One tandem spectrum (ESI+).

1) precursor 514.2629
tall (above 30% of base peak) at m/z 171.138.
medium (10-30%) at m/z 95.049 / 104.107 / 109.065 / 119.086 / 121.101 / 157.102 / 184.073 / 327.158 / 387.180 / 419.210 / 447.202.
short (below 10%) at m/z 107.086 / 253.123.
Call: By mass alone: 171.138 C10H19O2+, 157.102 C12H13+, 121.101 C9H13+, 119.086 C9H11+, 109.065 C7H9O+, 107.086 C8H11+, 104.107 C5H14NO+, 95.049 C6H7O+. Formula candidates: C25H40NO10+ (score 0.13, explains 91%). RT 5.5 min.

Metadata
Source given for the study: environmental samples
Instrument: Q Exactive
Study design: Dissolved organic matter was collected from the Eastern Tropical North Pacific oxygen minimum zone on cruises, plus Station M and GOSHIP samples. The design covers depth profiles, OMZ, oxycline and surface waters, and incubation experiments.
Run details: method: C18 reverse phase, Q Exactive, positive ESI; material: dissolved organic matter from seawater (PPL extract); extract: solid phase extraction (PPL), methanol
Dataset: Lab ETNP 2017 and 2018
